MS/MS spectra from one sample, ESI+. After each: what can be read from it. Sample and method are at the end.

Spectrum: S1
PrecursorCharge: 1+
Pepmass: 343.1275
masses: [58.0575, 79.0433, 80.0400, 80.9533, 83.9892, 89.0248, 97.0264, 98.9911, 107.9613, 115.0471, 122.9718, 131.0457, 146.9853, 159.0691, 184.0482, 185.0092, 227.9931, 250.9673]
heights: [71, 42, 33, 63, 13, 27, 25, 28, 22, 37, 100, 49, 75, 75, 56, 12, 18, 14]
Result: Ion formula probably C16H20N2NaO5+. This ion alone may not settle the call. Some main peaks are unassigned, so the spectrum may be mixed. tR 1.1 min.

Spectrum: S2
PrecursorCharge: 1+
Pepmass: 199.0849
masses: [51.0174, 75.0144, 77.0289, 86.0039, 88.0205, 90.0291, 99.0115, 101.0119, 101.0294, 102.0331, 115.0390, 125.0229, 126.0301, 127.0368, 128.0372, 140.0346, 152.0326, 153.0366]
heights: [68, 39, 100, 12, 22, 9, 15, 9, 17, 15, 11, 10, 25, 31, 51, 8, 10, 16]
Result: The ion is C12H11N2O+. This scan alone may not settle the call. Some main peaks are unassigned, so the spectrum may be mixed. tR 1.1 min.

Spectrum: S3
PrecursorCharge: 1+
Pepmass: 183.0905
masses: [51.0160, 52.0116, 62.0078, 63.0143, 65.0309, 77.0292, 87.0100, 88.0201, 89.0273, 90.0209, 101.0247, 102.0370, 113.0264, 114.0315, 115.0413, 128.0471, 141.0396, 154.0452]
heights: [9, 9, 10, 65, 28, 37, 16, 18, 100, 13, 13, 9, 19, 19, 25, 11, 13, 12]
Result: The ion is C12H11N2+. This scan alone may not settle the call. Some main peaks are unassigned, so the spectrum may be mixed. tR 1.2 min.

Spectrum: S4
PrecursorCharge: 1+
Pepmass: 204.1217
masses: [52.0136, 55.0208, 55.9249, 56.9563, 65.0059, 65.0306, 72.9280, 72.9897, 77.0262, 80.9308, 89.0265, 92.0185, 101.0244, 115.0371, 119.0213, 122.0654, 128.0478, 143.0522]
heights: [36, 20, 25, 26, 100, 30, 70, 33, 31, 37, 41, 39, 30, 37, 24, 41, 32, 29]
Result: Ion formula probably C10H14N5+. This scan alone may not settle the call. Some main peaks are unassigned, so the spectrum may be mixed. tR 1.2 min.

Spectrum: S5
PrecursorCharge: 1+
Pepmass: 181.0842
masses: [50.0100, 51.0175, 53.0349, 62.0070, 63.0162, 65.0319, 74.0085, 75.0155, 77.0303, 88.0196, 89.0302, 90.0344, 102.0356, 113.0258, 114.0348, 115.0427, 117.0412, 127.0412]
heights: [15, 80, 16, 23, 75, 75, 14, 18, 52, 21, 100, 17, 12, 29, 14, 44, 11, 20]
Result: Ion formula probably C10H13O3+. Some main peaks are unassigned, so the spectrum may be mixed. tR 1.2 min.

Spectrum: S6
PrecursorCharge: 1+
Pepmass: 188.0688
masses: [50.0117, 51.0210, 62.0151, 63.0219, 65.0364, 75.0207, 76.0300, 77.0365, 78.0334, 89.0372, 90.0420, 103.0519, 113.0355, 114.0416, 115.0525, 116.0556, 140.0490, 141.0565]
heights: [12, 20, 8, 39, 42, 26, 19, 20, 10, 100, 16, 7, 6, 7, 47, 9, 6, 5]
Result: The ion is C11H10NO2+. This scan alone may not settle the call. tR 1.3 min.
Peaks: 63.0219: C5H3+; 78.0334: C5H4N+; 89.0372: C7H5+ (loss of C4H5NO2); 115.0525: C9H7+ (loss of C2H3NO2); 140.0490: C10H6N+ (loss of CH4O2)

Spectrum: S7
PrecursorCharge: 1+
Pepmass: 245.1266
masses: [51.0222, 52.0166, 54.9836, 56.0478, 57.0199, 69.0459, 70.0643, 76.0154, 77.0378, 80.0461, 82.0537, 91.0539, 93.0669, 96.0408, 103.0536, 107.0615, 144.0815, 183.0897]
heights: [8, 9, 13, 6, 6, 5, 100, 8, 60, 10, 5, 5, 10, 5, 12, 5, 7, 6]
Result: Tentatively cyclo(L-Phe-D-Pro), O=C1NC(Cc2ccccc2)C(=O)N2CCCC12 or a related isomer (C14H16N2O2, [M+H]+). tR 1.3 min.
Peaks: 51.0222: C4H3+; 52.0166: C3H2N+; 56.0478: C3H6N+; 69.0459: C3H5N2+; 70.0643: C4H8N+; 77.0378: C6H5+; 91.0539: C7H7+; 93.0669: C2H9N2O2+; 103.0536: C8H7+; 107.0615: C6H7N2+; 144.0815: C10H10N+; 183.0897: C12H11N2+ (loss of C2H6O2)
Possible structures for C14H16N2O2 [M+H]+ (probability): cyclo(L-Phe-D-Pro), O=C1NC(Cc2ccccc2)C(=O)N2CCCC12, p=66%; something else, p=34%

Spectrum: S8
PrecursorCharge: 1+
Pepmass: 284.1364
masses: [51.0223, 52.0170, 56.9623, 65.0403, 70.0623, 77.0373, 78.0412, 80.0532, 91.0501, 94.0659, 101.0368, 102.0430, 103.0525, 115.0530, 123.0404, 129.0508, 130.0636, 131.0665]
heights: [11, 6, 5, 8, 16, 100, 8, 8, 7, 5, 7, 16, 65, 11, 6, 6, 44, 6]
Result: [M+H]+ of C16H17N3O2; probably cyclo(L-Trp-L-Pro), O=C1NC(Cc2c[nH]c3ccccc23)C(=O)N2CCCC12 or a near isomer. tR 1.3 min.
Peaks: 51.0223: C4H3+; 52.0170: C3H2N+; 77.0373: C6H5+; 91.0501: C2H7N2O2+; 94.0659: C6H8N+; 101.0368: C8H5+; 103.0525: C8H7+; 115.0530: C9H7+; 130.0636: C9H8N+
Possible structures for C16H17N3O2 [M+H]+ (probability): cyclo(L-Trp-L-Pro), O=C1NC(Cc2c[nH]c3ccccc23)C(=O)N2CCCC12, p=79%; something else, p=21%

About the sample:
Organism or sample type: Antarctic bacteria
Mass spectrometer: Agilent QTOF
Study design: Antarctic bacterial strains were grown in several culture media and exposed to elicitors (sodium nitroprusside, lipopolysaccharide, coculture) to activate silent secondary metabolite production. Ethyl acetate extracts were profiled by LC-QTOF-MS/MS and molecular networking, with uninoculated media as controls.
Medium: CGA
Title: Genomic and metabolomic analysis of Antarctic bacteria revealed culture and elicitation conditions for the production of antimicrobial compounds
